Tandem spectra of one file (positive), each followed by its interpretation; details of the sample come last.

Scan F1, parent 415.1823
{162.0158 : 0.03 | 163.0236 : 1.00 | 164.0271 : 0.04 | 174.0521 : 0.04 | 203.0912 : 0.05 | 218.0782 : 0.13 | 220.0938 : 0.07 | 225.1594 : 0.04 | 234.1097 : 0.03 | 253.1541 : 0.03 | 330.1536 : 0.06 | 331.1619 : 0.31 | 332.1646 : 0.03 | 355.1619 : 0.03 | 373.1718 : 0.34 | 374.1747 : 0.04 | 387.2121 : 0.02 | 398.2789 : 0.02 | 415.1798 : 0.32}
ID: Ion formula probably C20H28N2NaO6+. Another ion of the same compound would help confirm this. Estimated probability 0.71. RT 4.0 min.

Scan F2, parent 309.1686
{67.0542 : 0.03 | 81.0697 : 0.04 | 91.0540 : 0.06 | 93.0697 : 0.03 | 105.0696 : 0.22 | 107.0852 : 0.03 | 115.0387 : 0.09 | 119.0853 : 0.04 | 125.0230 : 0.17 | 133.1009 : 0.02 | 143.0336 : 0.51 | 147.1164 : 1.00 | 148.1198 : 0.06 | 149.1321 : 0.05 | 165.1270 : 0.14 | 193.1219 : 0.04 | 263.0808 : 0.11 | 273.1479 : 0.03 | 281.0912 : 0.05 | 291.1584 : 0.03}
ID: Ion formula probably C17H25O5+. Another ion of the same compound would help confirm this. Estimated probability 0.80. RT 4.0 min.

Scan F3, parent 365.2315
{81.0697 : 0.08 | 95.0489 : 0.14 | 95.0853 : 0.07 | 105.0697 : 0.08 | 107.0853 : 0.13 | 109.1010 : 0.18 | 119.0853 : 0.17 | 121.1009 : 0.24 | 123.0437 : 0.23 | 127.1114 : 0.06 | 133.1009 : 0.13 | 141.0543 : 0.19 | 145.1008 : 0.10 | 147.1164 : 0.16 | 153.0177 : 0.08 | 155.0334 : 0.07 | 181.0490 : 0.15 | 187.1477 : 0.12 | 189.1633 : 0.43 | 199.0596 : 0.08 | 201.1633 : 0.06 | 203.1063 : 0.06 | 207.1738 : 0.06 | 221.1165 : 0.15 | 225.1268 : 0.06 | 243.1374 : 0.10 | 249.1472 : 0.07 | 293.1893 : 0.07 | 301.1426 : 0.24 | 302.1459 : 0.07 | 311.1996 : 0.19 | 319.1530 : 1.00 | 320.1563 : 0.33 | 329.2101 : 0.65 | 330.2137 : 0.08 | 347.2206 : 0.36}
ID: Ion C21H33O5+, likely [M+H]+ of C21H32O5; structure open. Estimated probability 0.82. RT 3.9 min.

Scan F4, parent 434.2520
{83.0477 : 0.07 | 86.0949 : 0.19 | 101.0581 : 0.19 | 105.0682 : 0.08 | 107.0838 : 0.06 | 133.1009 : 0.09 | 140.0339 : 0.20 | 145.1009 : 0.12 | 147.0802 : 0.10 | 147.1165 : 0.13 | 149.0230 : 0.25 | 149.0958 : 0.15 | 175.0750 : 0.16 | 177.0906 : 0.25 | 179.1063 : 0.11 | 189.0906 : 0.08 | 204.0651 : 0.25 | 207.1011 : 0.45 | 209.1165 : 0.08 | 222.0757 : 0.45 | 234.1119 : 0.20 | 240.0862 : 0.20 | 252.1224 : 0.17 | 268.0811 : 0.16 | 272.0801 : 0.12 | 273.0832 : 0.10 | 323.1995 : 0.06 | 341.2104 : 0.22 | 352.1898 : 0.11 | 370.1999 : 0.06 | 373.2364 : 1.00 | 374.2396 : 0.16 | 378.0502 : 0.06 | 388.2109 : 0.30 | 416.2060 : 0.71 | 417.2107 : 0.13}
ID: Fragments: 388.2109 C22H30NO5+, 373.2364 C23H33O4+, 222.0757 C11H12NO4+, 207.1011 C12H15O3+, 204.0651 C11H10NO3+, 149.0230 C8H5O3+. Ion formula probably C24H36NO6+. Estimated probability 0.82. RT 4.0 min.
Possible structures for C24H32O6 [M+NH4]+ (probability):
- Hellebrigenin, CC12CCC3C(CCC4(O)CC(O)CCC34C=O)C1(O)CCC2c1ccc(=O)oc1 0.10
- Desacetylcinobufotalin, CC12CCC(O)CC1(O)CCC1C2CCC2(C)C(c3ccc(=O)oc3)C(O)C3OC132 0.03
- something else 0.87

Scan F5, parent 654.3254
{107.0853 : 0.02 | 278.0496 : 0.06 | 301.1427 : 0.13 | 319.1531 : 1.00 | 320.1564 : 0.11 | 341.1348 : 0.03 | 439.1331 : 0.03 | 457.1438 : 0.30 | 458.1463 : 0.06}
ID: Ion C36H48NO10+, likely [2M+NH4]+ of C18H22O5; structure open. Another ion of the same compound would help confirm this. Estimated probability 0.83. RT 3.9 min.

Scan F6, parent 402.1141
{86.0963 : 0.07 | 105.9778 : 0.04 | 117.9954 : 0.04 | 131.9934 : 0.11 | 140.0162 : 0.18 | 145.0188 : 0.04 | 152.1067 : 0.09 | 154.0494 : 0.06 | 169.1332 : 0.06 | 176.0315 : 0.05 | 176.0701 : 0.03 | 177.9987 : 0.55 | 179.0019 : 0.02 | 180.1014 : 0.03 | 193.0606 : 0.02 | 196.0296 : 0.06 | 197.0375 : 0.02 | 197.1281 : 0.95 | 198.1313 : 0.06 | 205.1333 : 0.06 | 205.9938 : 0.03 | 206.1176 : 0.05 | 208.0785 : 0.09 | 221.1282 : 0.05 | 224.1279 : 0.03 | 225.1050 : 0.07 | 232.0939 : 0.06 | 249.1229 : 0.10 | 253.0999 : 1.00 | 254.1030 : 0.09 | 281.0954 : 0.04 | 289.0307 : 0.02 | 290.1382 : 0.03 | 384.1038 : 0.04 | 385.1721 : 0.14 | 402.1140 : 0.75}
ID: Candidate ion formulas, none certain: C16H24N3O5S2+ (95% of fragment height). Top candidate: [M+H]+ of C16H23N3O5S2. Small ions: 169.1332 C9H17N2O+, 154.0494 C7H8NO3+, 152.1067 C9H14NO+, 86.0963 C5H12N+. RT 3.9 min.

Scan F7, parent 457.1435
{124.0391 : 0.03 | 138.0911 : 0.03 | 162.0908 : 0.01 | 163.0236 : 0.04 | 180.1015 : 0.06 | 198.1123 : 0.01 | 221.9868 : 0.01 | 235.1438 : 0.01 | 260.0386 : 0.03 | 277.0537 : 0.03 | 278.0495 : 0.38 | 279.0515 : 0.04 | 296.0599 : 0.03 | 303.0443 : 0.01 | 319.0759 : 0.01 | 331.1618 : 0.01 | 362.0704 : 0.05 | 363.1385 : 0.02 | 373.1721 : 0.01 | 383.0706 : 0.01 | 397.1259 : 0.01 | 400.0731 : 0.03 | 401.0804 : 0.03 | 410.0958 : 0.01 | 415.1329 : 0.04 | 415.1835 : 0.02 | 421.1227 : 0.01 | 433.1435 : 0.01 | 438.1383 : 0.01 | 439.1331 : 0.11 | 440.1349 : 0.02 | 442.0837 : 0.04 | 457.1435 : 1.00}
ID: Candidate ion formulas, none certain: C19H25N2O11+ (76% of fragment height). Top candidate: [M+H]+ of C19H24N2O11. Losses from the precursor: H2O to 439.1331. Small ions: 138.0911 C8H12NO+, 124.0391 C6H6NO2+. RT 4.0 min.

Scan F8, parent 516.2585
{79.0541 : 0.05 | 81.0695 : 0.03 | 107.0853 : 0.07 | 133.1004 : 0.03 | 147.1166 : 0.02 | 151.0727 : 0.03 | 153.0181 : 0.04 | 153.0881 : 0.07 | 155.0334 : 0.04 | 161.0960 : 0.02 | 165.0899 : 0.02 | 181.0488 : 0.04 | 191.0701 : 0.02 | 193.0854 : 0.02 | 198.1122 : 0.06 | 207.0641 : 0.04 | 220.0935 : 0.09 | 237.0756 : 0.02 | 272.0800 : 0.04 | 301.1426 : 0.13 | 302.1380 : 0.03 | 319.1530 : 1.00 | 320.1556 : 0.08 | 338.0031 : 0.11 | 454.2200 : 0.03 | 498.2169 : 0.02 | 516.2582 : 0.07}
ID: Small ions: 107.0853 C8H11+, 79.0541 C6H7+. RT 3.9 min.

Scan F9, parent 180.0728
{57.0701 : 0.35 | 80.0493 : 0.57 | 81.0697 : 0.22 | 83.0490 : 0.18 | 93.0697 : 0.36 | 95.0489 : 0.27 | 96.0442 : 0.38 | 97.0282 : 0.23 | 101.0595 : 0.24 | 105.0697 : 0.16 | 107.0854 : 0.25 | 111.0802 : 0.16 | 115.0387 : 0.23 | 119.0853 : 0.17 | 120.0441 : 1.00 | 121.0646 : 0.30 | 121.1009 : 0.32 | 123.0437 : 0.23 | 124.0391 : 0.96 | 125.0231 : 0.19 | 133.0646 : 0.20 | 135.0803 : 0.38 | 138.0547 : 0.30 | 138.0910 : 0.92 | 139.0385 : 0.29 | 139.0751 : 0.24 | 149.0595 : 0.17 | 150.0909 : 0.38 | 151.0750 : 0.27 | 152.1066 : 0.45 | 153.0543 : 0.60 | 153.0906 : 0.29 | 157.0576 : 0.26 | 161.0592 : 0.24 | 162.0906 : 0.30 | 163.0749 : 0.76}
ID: Small ions: 119.0853 C9H11+, 107.0854 C8H11+, 101.0595 C5H9O2+, 97.0282 C5H5O2+, 96.0442 C5H6NO+, 83.0490 C5H7O+, 80.0493 C5H6N+, 57.0701 C4H9+. RT 3.9 min.

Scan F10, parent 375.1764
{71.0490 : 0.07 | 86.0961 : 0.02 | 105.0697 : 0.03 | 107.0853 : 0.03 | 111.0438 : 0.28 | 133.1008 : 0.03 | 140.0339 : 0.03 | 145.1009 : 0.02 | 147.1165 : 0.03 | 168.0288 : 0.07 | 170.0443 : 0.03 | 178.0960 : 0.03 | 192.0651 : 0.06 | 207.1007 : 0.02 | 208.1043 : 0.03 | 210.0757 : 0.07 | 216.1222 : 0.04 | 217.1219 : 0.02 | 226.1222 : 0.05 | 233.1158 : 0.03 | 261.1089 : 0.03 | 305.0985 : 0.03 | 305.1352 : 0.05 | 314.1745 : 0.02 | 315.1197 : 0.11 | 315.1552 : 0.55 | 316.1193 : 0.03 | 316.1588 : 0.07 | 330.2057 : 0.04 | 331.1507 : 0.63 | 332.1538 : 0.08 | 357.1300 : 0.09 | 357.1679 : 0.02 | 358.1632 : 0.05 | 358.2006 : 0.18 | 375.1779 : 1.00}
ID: Ion C19H28NaO6+, likely [M+Na]+ of C19H28O6; structure open. A better scan would help confirm this. Estimated probability 0.92. RT 4.0 min.

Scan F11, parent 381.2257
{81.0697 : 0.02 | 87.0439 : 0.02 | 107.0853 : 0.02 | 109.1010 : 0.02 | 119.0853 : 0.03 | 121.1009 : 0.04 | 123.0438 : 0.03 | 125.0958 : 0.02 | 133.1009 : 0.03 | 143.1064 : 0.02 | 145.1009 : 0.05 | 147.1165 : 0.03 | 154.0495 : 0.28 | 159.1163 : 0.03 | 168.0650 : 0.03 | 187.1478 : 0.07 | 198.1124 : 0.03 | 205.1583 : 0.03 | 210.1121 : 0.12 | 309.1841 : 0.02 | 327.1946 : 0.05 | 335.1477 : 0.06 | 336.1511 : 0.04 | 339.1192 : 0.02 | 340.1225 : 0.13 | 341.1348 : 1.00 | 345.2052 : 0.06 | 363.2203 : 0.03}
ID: Peaks explained: 345.2052 C21H29O4+, 187.1478 C14H19+. Ion C21H33O6+, likely [M+H]+ of C21H32O6; structure open. Some main peaks are unassigned, so the spectrum may be mixed. RT 4.1 min.

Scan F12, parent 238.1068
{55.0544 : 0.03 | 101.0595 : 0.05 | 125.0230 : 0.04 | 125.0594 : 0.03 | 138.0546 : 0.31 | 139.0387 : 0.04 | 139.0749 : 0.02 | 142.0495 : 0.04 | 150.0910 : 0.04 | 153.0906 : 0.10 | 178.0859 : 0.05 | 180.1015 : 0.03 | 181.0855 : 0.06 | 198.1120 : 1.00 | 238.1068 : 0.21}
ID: Ion C12H16NO4+, likely [M]+ of C12H16NO4; structure open. Estimated probability 0.77. RT 4.1 min.
Possible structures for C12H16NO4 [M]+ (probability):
- COC(=O)c1ccc[n+](CCCCC(=O)O)c1 (in silico) 0.12
- something else 0.88

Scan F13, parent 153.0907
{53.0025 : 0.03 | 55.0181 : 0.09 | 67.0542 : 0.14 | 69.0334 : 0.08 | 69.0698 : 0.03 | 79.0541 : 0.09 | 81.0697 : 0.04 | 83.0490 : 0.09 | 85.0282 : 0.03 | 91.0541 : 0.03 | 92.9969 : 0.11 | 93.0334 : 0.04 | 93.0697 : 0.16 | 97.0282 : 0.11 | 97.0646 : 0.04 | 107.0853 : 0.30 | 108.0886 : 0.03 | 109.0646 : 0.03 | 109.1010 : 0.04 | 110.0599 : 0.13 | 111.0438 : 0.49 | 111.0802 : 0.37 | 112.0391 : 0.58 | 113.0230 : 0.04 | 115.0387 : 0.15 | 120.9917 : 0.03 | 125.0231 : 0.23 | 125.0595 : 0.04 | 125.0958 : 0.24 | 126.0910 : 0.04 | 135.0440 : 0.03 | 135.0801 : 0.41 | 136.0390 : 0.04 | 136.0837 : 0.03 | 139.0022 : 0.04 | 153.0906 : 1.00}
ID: Ion formula C9H13O2+; adduct and structure open. Estimated probability 1.00. RT 3.9 min.

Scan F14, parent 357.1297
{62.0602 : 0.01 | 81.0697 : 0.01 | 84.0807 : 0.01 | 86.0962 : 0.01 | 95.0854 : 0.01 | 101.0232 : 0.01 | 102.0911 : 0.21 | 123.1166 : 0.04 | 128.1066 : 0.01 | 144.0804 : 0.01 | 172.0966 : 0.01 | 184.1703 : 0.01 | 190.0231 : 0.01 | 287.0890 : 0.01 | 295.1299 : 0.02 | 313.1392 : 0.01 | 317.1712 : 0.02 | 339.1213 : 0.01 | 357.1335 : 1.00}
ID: Small ions: 123.1166 C9H15+, 102.0911 C5H12NO+, 81.0697 C6H9+, 62.0602 C2H8NO+. RT 3.9 min.

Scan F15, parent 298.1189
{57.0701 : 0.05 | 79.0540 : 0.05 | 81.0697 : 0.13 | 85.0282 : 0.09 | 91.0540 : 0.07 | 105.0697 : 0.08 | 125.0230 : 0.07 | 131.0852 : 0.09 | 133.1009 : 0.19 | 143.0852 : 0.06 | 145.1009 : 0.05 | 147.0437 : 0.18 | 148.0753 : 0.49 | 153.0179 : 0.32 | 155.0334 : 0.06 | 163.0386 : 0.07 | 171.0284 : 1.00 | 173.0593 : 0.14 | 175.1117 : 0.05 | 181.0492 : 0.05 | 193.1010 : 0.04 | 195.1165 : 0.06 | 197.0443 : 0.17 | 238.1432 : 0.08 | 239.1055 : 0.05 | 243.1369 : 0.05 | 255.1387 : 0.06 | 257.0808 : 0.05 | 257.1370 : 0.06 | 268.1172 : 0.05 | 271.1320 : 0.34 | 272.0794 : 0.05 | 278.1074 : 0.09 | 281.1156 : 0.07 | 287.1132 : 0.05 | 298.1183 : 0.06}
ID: Small ions: 143.0852 C11H11+, 133.1009 C10H13+, 131.0852 C10H11+, 125.0230 C6H5O3+, 105.0697 C8H9+, 91.0540 C7H7+, 85.0282 C4H5O2+, 81.0697 C6H9+. RT 3.9 min.

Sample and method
Organism or sample type: Alternaria
Mass spectrometer: Q Exactive
Preparation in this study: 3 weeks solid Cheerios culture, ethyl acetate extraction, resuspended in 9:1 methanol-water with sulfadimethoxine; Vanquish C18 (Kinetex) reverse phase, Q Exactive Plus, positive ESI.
Extract: ethyl acetate
Method: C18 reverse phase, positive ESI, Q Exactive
Material: fungal culture extract
Time: 3 weeks
Data set: Chemical and Genetic Fungal Diversity
